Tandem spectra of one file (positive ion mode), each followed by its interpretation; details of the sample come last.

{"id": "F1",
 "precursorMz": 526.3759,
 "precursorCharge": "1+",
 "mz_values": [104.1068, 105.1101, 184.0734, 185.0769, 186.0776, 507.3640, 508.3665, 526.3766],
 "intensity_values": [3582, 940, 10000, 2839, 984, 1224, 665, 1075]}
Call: Ion formula probably C26H55NO7P+. What was isolated is the M+2 isotope of that ion. Retention 536 s.

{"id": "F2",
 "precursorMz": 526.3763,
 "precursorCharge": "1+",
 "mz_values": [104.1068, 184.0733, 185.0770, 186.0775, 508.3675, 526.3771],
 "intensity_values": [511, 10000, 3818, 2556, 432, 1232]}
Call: Composition C26H55NO7P+; not identified further. Likely class: Glycerophospholipids. What was isolated is the M+2 isotope of that ion. Retention 520 s.

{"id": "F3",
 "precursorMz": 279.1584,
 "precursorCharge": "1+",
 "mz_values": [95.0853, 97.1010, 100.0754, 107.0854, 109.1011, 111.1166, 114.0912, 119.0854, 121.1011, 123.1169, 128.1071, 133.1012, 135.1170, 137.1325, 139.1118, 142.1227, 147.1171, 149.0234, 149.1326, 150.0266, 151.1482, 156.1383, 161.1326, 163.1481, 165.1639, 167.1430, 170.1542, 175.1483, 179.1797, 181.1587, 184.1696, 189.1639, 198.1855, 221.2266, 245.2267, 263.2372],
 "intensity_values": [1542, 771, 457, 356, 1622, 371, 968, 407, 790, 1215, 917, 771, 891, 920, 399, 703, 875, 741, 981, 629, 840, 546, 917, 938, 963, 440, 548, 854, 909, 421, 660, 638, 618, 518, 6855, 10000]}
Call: C16H23O4+; most likely C16H22O4 as [M+H]+. No structure assigned. Some main peaks are unassigned, so the spectrum may be mixed. Retention 555 s.

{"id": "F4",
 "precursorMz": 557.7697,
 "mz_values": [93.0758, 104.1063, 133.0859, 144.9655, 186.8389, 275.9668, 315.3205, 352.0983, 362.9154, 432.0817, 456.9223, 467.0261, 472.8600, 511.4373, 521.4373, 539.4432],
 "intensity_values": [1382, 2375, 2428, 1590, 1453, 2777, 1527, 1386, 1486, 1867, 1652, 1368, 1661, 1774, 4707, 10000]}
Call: Fragments with one fitting formula: 133.0859 C6H13O3+, 104.1063 C5H14NO+. Commonly read as 133.0859 (polyethylene glycol unit), 104.1063 (choline), though other structures fit. No confident formula. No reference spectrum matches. Retention 570 s.

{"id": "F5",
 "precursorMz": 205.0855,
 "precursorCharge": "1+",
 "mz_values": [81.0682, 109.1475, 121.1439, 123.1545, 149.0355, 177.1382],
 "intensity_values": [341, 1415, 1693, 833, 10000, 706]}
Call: Ion formula probably C12H13O3+. A better scan would help confirm this. Some main peaks are unassigned, so the spectrum may be mixed. Retention 577 s.

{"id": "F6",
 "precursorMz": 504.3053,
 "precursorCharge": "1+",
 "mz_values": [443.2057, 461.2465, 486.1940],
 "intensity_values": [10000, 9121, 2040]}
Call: Composition C23H48NNaO7P+; not identified further. A better scan would help confirm this. Some main peaks are unassigned, so the spectrum may be mixed. Retention 560 s.

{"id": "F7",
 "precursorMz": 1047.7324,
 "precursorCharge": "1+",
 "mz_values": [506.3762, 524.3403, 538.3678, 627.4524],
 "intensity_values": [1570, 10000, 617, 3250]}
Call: Composition C52H109N2O14P2+; not identified further. A better scan would help confirm this. Some main peaks are unassigned, so the spectrum may be mixed. Retention 545 s.

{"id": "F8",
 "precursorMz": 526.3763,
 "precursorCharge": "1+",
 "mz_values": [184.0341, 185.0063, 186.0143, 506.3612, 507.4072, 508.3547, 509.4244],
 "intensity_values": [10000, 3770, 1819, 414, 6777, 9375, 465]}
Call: Ion formula probably C26H55NO7P+. What was isolated is the M+2 isotope of that ion. Retention 521 s.

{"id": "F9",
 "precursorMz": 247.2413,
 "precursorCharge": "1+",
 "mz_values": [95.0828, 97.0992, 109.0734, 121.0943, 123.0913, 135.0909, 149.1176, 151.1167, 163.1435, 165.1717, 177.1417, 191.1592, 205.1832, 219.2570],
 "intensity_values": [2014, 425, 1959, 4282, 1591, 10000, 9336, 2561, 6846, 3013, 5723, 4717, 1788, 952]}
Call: Composition C18H31+; not identified further. A better scan would help confirm this. Some main peaks are unassigned, so the spectrum may be mixed. Retention 573 s.

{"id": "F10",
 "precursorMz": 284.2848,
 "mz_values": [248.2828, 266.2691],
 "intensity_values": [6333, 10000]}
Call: Ion formula probably C18H36NO+. What was isolated is the M+2 isotope of that ion. Retention 564 s.

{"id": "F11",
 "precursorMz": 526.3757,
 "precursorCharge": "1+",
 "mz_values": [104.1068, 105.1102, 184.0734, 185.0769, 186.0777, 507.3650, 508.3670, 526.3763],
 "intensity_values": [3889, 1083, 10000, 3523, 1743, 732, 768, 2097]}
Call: Composition C26H55NO7P+; not identified further. Likely class: Glycerophospholipids. What was isolated is the M+2 isotope of that ion. Retention 545 s.

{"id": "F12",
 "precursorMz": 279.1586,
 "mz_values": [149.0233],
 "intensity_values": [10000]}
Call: C16H23O4+; most likely C16H22O4 as [M+H]+. No structure assigned. Retention 543 s.
Chance of each structure for C16H22O4 [M+H]+: 0.30 Dibutyl phthalate, CCCCOC(=O)c1ccccc1C(=O)OCCCC; 0.07 Diisobutyl phthalate, CC(C)COC(=O)c1ccccc1C(=O)OCC(C)C; 0.05 MEHP, CCCCC(CC)COC(=O)c1ccccc1C(=O)O; 0.58 something else
Peaks: 149.0233 C8H5O3+

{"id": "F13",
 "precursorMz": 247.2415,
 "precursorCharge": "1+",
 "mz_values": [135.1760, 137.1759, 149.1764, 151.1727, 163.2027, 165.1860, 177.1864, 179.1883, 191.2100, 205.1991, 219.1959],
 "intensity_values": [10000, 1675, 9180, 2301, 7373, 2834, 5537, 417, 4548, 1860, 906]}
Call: Composition C18H31+; not identified further. A better scan would help confirm this. Some main peaks are unassigned, so the spectrum may be mixed. Retention 562 s.

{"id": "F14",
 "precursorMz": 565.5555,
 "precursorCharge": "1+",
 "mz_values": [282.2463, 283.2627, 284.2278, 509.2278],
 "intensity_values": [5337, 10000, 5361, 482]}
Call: Ion formula probably C36H71N2O2+. What was isolated is the M+2 isotope of that ion. Retention 563 s.

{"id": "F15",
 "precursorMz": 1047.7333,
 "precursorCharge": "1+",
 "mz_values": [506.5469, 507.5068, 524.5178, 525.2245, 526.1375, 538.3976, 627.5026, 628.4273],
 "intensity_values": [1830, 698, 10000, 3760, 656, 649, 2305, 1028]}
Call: Composition C52H109N2O14P2+; not identified further. A better scan would help confirm this. Some main peaks are unassigned, so the spectrum may be mixed. Retention 537 s.

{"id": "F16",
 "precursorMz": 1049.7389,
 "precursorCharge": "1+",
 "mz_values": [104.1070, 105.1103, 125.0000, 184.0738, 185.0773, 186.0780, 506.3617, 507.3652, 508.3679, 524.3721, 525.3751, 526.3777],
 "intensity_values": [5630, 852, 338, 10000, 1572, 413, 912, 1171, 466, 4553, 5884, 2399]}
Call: Ion formula probably C52H109N2O14P2+. What was isolated is the M+2 isotope of that ion. Retention 539 s.

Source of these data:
Organism or sample type: Homo sapiens
Preparation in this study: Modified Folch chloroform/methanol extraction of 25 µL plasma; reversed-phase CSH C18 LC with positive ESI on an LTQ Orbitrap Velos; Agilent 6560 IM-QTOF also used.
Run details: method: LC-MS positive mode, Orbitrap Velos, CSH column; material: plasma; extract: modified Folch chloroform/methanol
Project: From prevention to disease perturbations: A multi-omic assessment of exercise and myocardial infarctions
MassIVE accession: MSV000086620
